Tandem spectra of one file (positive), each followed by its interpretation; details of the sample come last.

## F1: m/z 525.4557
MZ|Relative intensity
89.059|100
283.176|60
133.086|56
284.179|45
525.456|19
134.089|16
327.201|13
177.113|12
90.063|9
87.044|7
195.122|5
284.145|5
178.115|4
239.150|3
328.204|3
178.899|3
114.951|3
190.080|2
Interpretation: Ion C28H62NO7+, likely [M+NH4]+ of C28H58O7; structure open. What was isolated is the M+1 isotope of that ion. Elutes at 11.4 min.

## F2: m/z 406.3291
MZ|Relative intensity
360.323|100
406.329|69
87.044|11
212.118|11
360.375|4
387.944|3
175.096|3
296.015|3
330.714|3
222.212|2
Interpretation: Ion C23H45NNaO3+, likely [M+Na]+ of C23H45NO3; structure open. Elutes at 11.5 min.
Possible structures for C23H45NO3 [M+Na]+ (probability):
Serinolamide A, CCCCCCCCCCCCCC=CCCC(=O)N(C)C(CO)COC (20%)
11-(dodecanoylamino)undecanoic acid, CCCCCCCCCCCC(=O)NCCCCCCCCCCC(=O)O (3%)
not listed (77%)
Peak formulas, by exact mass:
87.044 C4H7O2+
360.323 C22H43NNaO+
406.329 precursor

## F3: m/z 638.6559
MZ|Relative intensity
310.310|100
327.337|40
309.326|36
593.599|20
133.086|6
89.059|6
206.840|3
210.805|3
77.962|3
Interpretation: By mass alone: 133.086 C6H13O3+, 89.059 C4H9O2+. Tentative formulas, best first: C40H84N3O2+ (79% of fragment height). Elutes at 11.5 min.

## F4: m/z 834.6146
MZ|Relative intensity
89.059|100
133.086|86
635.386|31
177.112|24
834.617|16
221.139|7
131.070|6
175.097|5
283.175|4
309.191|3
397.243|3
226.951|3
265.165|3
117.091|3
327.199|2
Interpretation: Ion C41H88NO15+, likely [M+NH4]+ of C41H84O15; structure open. Class: Organooxygen compounds. This scan alone may not settle the call. Elutes at 11.5 min.
Possible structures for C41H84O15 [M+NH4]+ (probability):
CCCCCCCCCCCCCOCCOCCOCCOCCOCCOCCOCCOCCOCCOCCOCCOCCOCCOCCO (35%)
CC(C)CCCCCCCCCCOCCOCCOCCOCCOCCOCCOCCOCCOCCOCCOCCOCCOCCOCCO (3%)
not listed (62%)
Peak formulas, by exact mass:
89.059 C4H9O2+
131.070 C6H11O3+
133.086 C6H13O3+
175.097 C8H15O4+
177.112 C8H17O4+
221.139 C10H21O5+
635.386 C28H59O15+
834.617 precursor

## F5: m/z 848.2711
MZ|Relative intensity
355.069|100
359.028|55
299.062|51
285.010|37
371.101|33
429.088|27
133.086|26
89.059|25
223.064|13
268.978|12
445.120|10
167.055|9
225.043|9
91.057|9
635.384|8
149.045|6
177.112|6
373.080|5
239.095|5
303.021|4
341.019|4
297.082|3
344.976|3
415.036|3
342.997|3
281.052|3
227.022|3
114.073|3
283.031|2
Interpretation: Reads as siloxane background ion. Elutes at 11.6 min.

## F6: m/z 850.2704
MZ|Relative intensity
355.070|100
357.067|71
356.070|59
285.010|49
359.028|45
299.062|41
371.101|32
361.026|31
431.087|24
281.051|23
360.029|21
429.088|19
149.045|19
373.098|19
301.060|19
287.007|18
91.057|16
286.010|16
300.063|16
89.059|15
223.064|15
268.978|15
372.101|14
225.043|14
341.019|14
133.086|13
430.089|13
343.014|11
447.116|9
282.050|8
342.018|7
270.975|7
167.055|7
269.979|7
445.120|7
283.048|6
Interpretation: By mass alone: 133.086 C6H13O3+, 89.059 C4H9O2+. Elutes at 11.6 min.

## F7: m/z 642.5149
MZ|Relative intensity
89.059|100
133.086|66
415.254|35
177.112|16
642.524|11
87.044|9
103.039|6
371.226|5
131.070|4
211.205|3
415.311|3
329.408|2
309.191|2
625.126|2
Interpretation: Ion C33H72NO10+, likely [M+NH4]+ of C33H68O10; structure open. Elutes at 11.6 min.
Possible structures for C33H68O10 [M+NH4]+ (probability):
CCCCCCCCCCCCCCCOCCOCCOCCOCCOCCOCCOCCOCCOCCO (46%)
CCCCCCCCCCCCCC(C)OCCOCCOCCOCCOCCOCCOCCOCCOCCO (in silico) (3%)
not listed (51%)
Peak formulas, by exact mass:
87.044 C4H7O2+
89.059 C4H9O2+
103.039 C4H7O3+
131.070 C6H11O3+
133.086 C6H13O3+
177.112 C8H17O4+
371.226 C16H35O9+
415.254 C18H39O10+

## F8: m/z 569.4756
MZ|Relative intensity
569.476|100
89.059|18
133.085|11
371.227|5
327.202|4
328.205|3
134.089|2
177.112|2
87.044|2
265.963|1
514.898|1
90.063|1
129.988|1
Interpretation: By mass alone: 133.085 C6H13O3+, 89.059 C4H9O2+, 87.044 C4H7O2+. Elutes at 11.7 min.

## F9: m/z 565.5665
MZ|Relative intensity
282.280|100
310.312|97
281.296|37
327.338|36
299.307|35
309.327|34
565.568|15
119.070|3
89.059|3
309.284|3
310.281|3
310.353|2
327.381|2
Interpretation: Ion formula probably C36H73N2O2+. This spectrum alone may not be enough to confirm it. Elutes at 11.7 min.

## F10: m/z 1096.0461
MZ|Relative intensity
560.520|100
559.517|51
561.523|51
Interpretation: The ion is C68H136N4NaO4+. This ion alone may not settle the call. Much of the strong signal is not assigned to this ion. Elutes at 11.7 min.

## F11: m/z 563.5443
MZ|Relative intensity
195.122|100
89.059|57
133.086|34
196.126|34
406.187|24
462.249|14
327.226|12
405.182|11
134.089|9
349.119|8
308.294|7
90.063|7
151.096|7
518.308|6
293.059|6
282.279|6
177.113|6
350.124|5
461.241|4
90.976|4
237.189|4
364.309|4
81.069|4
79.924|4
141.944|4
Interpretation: By mass alone: 133.086 C6H13O3+, 89.059 C4H9O2+. Elutes at 11.7 min.

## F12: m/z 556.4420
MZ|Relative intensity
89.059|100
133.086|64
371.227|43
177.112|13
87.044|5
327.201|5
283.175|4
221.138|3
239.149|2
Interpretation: [M+NH4]+ of C28H58O9; probably Octaethylene glycol monododecyl ether, CCCCCCCCCCCCOCCOCCOCCOCCOCCOCCOCCOCCO or a near isomer. Elutes at 11.7 min.
Possible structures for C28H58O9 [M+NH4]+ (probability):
Octaethylene glycol monododecyl ether, CCCCCCCCCCCCOCCOCCOCCOCCOCCOCCOCCOCCO (71%)
not listed (29%)
Peak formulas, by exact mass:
87.044 C4H7O2+
89.059 C4H9O2+
133.086 C6H13O3+
177.112 C8H17O4+
283.175 C12H27O7+
327.201 C14H31O8+
371.227 C16H35O9+

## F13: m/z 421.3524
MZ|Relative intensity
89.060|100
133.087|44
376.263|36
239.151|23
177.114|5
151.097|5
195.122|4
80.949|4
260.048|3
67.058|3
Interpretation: Ion formula probably C23H49O6+. This ion alone may not settle the call. Elutes at 11.7 min.
Peak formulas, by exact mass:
151.097 C6H15O4+
195.122 C8H19O5+

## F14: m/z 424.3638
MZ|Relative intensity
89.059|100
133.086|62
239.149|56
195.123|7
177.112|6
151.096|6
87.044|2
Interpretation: [M+NH4]+ of C22H46O6; probably Laureth-5, CCCCCCCCCCCCOCCOCCOCCOCCOCCO or a near isomer. Class: Organooxygen compounds. Elutes at 11.9 min.
Possible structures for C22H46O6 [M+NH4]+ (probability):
Laureth-5, CCCCCCCCCCCCOCCOCCOCCOCCOCCO (49%)
CCCCCCCCCCC(C)OCCOCCOCCOCCOCCO (17%)
CCCCCCCCCC(CC)OCCOCCOCCOCCOCCO (9%)
CCCCCCCC(CCCC)OCCOCCOCCOCCOCCO (4%)
not listed (21%)
Peak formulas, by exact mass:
151.096 C6H15O4+
195.123 C8H19O5+
239.149 C10H23O6+

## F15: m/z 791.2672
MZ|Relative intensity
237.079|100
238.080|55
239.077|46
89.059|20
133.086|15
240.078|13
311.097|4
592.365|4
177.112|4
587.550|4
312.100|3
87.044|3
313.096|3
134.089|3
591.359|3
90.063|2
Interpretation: By mass alone: 133.086 C6H13O3+, 89.059 C4H9O2+. Elutes at 12.1 min.

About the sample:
Source: Amycolatopsis japonicum
Acquired on: Orbitrap ID-X
Preparation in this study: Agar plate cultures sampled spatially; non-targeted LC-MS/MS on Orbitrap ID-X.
Setting: agar plate
Data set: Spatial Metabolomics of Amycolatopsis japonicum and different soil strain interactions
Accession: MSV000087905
